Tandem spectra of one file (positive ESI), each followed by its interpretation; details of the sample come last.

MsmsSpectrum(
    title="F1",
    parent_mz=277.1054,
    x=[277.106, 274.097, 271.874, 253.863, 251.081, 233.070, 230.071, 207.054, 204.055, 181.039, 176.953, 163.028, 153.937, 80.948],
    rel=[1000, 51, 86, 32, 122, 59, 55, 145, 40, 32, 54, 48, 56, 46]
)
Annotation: Reads as inorganic or metal-containing ion. This scan alone may not settle the call. CE 25.

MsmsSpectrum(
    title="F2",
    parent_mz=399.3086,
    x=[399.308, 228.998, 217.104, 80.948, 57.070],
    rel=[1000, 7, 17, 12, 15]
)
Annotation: Ion C21H44NaO5+, likely [M+Na]+ of C21H44O5; structure open. Class: Organooxygen compounds. CE 40.
Possible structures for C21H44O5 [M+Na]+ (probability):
  2-[2-[2-(2-tridecoxyethoxy)ethoxy]ethoxy]ethanol, CCCCCCCCCCCCCOCCOCCOCCOCCO (34%)
  2-[2-[2-(2-tridecan-5-yloxyethoxy)ethoxy]ethoxy]ethanol, CCCCCCCCC(CCCC)OCCOCCOCCOCCO (6%)
  2-[2-[2-[2-(11-methyldodecoxy)ethoxy]ethoxy]ethoxy]ethanol, CC(C)CCCCCCCCCCOCCOCCOCCOCCO (6%)
  2-[2-[2-(2-tridecan-6-yloxyethoxy)ethoxy]ethoxy]ethanol, CCCCCCCC(CCCCC)OCCOCCOCCOCCO (6%)
  2-[2-[2-(2-tridecan-7-yloxyethoxy)ethoxy]ethoxy]ethanol, CCCCCCC(CCCCCC)OCCOCCOCCOCCO (5%)
  something else (43%)
Peaks:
  m/z 399.308 C21H44NaO5+ (precursor)
  m/z 217.104 C8H18NaO5+ (loss of C13H26)
  m/z 57.070 C4H9+

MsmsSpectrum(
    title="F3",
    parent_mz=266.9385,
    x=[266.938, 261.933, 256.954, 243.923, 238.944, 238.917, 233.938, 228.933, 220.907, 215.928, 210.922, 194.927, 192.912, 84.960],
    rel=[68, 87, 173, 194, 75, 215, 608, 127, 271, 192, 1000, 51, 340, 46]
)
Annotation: Reads as inorganic or metal-containing ion. CE 40.

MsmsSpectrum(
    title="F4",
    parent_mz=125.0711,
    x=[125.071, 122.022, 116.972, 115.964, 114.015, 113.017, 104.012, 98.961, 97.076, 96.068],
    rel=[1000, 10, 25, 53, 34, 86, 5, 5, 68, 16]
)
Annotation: Ion C6H9N2O+, likely [M+H]+ of C6H8N2O; structure open. CE 10.

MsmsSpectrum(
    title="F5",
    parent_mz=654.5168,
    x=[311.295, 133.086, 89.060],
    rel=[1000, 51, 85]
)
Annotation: [M+NH4]+ of C34H68O10; probably CCCCCCCCCCCCCCCCCC(=O)OCCOCCOCCOCCOCCOCCOCCOCCO or a near isomer. CE 30.
Possible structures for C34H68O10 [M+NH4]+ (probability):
  CCCCCCCCCCCCCCCCCC(=O)OCCOCCOCCOCCOCCOCCOCCOCCO (73%)
  something else (27%)
Peaks:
  m/z 311.295 C20H39O2+

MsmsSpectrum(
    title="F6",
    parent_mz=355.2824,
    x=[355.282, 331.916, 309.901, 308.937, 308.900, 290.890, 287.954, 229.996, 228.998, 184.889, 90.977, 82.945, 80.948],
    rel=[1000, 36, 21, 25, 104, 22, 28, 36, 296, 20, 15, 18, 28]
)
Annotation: Reads as siloxane background ion. This scan alone may not settle the call. CE 25.

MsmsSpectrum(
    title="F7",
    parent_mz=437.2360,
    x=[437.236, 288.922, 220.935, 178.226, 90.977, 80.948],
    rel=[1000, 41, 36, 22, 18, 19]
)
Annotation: Ion formula probably C18H38NaO10+. Another ion of the same compound would help confirm this. CE 20.

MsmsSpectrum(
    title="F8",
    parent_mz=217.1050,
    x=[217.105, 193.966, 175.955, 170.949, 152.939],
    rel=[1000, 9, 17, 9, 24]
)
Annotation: Reads as inorganic or metal-containing ion. This scan alone may not settle the call. CE 30.

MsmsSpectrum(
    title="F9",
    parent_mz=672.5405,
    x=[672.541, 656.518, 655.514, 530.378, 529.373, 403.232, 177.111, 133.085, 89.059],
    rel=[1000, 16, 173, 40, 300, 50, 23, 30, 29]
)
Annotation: Precursor loses NH3 to 655.514. CE 10.

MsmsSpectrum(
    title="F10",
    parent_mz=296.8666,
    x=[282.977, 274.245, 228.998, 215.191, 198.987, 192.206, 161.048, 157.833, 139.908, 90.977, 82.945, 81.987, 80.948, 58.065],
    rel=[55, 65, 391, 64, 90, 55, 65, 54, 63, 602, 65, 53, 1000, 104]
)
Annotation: Reads as inorganic or metal-containing ion. CE 30.

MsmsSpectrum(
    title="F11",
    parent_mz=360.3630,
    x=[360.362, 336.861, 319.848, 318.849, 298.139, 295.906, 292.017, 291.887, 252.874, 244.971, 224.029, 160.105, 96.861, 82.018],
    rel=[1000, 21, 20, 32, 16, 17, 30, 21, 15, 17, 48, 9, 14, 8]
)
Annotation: Ion formula probably C25H46N+. CE 10.

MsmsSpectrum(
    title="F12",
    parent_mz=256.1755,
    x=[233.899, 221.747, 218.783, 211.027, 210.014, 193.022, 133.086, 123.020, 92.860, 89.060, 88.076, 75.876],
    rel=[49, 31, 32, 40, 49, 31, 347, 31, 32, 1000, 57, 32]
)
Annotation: No annotation. CE 30.

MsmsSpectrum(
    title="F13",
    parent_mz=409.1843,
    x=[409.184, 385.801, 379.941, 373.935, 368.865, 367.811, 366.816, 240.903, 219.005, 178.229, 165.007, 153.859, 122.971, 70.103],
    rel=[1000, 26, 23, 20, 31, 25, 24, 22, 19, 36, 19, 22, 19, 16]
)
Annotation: Ion formula C16H34KO9+; adduct and structure open. Another ion of the same compound would help confirm this. CE 10.

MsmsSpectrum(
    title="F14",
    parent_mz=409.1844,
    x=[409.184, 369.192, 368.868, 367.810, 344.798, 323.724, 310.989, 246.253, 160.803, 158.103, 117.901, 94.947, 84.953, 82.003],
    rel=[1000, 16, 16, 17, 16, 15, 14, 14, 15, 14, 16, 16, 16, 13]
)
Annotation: Ion formula probably C16H34KO9+. Another ion of the same compound would help confirm this. CE 10.

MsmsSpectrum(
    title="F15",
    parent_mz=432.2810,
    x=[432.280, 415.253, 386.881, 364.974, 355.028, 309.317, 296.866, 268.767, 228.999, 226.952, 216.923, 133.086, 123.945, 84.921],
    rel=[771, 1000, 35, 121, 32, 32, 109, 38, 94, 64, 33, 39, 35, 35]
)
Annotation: [M+NH4]+ of C18H38O10, probably Nonaethylene glycol, OCCOCCOCCOCCOCCOCCOCCOCCOCCO. Class: Organooxygen compounds. This scan alone may not settle the call. CE 10.
Possible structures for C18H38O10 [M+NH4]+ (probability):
  Nonaethylene glycol, OCCOCCOCCOCCOCCOCCOCCOCCOCCO (71%)
  something else (29%)
Peaks:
  m/z 432.280 C18H42NO10+ (precursor)
  m/z 415.253 C18H39O10+ (loss of NH3)

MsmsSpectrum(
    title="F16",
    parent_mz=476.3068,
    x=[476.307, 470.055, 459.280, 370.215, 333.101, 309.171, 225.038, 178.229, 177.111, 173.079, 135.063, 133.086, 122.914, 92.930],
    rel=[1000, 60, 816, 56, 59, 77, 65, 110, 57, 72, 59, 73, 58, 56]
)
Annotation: [M+NH4]+ of C20H42O11, probably decaethylene glycol, OCCOCCOCCOCCOCCOCCOCCOCCOCCOCCO. Class: Organooxygen compounds. This scan alone may not settle the call. CE 10.
Possible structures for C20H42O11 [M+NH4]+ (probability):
  decaethylene glycol, OCCOCCOCCOCCOCCOCCOCCOCCOCCOCCO (78%)
  something else (22%)
Peaks:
  m/z 476.307 C20H46NO11+ (precursor)
  m/z 459.280 C20H43O11+ (loss of NH3)
  m/z 133.086 C6H13O3+ from *CCOCCOCCO

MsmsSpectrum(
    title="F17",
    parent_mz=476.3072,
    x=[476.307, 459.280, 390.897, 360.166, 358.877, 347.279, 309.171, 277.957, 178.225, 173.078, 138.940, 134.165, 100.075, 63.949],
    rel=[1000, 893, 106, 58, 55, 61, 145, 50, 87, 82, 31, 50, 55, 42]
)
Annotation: [M+NH4]+ of C20H42O11, probably decaethylene glycol, OCCOCCOCCOCCOCCOCCOCCOCCOCCOCCO. Class: Organooxygen compounds. This scan alone may not settle the call. CE 10.
Possible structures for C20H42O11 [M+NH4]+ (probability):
  decaethylene glycol, OCCOCCOCCOCCOCCOCCOCCOCCOCCOCCO (78%)
  something else (22%)
Peaks:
  m/z 476.307 C20H46NO11+ (precursor)
  m/z 459.280 C20H43O11+ (loss of NH3)
  m/z 347.279 C19H39O5+ (loss of CH7NO6)

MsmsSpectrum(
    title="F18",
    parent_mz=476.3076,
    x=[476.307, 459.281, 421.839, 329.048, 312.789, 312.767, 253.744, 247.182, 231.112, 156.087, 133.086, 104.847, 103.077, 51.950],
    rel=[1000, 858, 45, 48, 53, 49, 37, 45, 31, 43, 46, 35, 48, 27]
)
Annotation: [M+NH4]+ of C20H42O11, probably decaethylene glycol, OCCOCCOCCOCCOCCOCCOCCOCCOCCOCCO. This scan alone may not settle the call. CE 10.
Possible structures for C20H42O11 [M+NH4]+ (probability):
  decaethylene glycol, OCCOCCOCCOCCOCCOCCOCCOCCOCCOCCO (78%)
  something else (22%)
Peaks:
  m/z 476.307 C20H46NO11+ (precursor)
  m/z 459.281 C20H43O11+ (loss of NH3)
  m/z 133.086 C6H13O3+ from *CCOCCOCCO

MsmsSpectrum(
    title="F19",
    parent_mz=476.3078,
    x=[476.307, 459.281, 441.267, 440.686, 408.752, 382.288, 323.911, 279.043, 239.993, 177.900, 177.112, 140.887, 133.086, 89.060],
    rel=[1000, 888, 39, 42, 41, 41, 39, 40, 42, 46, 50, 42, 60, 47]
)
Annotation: [M+NH4]+ of C20H42O11, probably decaethylene glycol, OCCOCCOCCOCCOCCOCCOCCOCCOCCOCCO. Class: Organooxygen compounds. This scan alone may not settle the call. CE 10.
Possible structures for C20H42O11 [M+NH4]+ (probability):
  decaethylene glycol, OCCOCCOCCOCCOCCOCCOCCOCCOCCOCCO (77%)
  something else (23%)
Peaks:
  m/z 476.307 C20H46NO11+ (precursor)
  m/z 459.281 C20H43O11+ (loss of NH3)
  m/z 177.112 C8H17O4+ from *CCOCCOCCOCCO
  m/z 133.086 C6H13O3+ from *CCOCCOCCO
  m/z 89.060 C4H9O2+ from *CCOCCO

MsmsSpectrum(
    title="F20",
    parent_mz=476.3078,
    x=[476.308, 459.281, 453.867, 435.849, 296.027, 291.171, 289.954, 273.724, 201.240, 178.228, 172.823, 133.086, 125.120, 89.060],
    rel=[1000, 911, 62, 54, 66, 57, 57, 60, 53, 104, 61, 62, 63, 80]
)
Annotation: [M+NH4]+ of C20H42O11, probably decaethylene glycol, OCCOCCOCCOCCOCCOCCOCCOCCOCCOCCO. Class: Organooxygen compounds. This scan alone may not settle the call. CE 10.
Possible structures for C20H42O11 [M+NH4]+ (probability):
  decaethylene glycol, OCCOCCOCCOCCOCCOCCOCCOCCOCCOCCO (76%)
  something else (24%)
Peaks:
  m/z 476.308 C20H46NO11+ (precursor)
  m/z 459.281 C20H43O11+ (loss of NH3)
  m/z 133.086 C6H13O3+ from *CCOCCOCCO
  m/z 89.060 C4H9O2+ from *CCOCCO

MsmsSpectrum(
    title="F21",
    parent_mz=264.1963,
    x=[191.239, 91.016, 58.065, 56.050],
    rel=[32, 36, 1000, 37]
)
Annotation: Ion C16H26NO2+, likely [M+H]+ of C16H25NO2; structure open. CE 60.
Possible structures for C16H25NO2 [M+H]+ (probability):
  Tramadol, COc1cccc(C2(O)CCCCC2CN(C)C)c1 (26%)
  Desvenlafaxine, CN(C)CC(c1ccc(O)cc1)C1(O)CCCCC1 (5%)
  something else (69%)
Peaks:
  m/z 58.065 C3H8N+

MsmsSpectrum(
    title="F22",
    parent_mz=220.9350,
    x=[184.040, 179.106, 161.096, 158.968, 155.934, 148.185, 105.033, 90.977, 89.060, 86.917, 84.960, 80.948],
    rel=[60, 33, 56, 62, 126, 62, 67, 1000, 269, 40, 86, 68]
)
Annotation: Reads as inorganic or metal-containing ion. This scan alone may not settle the call. CE 30.

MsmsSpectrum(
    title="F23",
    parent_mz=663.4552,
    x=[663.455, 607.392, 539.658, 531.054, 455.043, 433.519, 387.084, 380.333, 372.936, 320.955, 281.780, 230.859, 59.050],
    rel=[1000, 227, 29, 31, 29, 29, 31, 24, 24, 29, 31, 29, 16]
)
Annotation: Ion formula probably C42H64O4P+. This scan alone may not settle the call. CE 10.

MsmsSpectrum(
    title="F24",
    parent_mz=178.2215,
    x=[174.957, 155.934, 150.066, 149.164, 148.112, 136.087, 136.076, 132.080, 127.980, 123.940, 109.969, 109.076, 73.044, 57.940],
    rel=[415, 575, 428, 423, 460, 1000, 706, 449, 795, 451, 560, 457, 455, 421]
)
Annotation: No annotation. CE 30.

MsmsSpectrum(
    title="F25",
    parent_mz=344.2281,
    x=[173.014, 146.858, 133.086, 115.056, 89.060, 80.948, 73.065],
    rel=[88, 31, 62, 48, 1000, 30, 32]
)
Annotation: [M+NH4]+ of C14H30O8; best candidate, uncertain: heptaethylene glycol, OCCOCCOCCOCCOCCOCCOCCO. Class: Organooxygen compounds. This scan alone may not settle the call. CE 50.
Possible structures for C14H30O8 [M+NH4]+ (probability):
  heptaethylene glycol, OCCOCCOCCOCCOCCOCCOCCO (66%)
  something else (34%)
Peaks:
  m/z 133.086 C6H13O3+
  m/z 89.060 C4H9O2+

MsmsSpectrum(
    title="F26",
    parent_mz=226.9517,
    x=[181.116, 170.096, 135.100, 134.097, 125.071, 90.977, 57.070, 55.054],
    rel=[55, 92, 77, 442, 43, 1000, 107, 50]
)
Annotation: Reads as inorganic or metal-containing ion. This scan alone may not settle the call. CE 40.

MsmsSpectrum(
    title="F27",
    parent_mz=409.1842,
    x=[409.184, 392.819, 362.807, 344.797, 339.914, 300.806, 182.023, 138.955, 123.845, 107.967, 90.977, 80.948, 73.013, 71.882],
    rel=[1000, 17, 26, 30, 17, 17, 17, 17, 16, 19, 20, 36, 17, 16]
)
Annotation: Ion formula C16H34KO9+; adduct and structure open. Another ion of the same compound would help confirm this. CE 15.

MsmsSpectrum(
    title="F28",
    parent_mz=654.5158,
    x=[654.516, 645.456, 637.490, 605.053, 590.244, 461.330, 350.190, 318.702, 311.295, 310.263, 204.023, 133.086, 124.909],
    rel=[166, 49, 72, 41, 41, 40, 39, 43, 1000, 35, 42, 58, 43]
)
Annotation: [M+NH4]+ of C34H68O10; a weak lead is CCCCCCCCCCCCCCCCCC(=O)OCCOCCOCCOCCOCCOCCOCCOCCO or something close to it. CE 15.
Possible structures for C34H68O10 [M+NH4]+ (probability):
  CCCCCCCCCCCCCCCCCC(=O)OCCOCCOCCOCCOCCOCCOCCOCCO (66%)
  CC(C)CCCCCCCCCCCCCCC(=O)OCCOCCOCCOCCOCCOCCOCCOCCO (5%)
  something else (29%)
Peaks:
  m/z 654.516 C34H72NO10+ (precursor)
  m/z 637.490 C34H69O10+ (loss of NH3)
  m/z 311.295 C20H39O2+

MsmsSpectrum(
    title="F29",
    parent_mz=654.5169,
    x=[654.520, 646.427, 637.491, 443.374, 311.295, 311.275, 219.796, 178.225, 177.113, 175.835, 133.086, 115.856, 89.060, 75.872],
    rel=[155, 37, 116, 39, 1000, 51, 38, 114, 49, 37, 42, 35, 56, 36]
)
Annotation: Ion C34H72NO10+, likely [M+NH4]+ of C34H68O10; structure open. This scan alone may not settle the call. CE 15.
Possible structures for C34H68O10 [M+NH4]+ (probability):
  CCCCCCCCCCCCCCCCCC(=O)OCCOCCOCCOCCOCCOCCOCCOCCO (33%)
  CC(C)CCCCCCCCCCCCCCC(=O)OCCOCCOCCOCCOCCOCCOCCOCCO (3%)
  something else (64%)
Peaks:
  m/z 654.520 C34H72NO10+ (precursor)
  m/z 637.491 C34H69O10+ (loss of NH3)
  m/z 311.295 C20H39O2+
  m/z 311.275 C23H35+

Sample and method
Study organism: Homo sapiens
Data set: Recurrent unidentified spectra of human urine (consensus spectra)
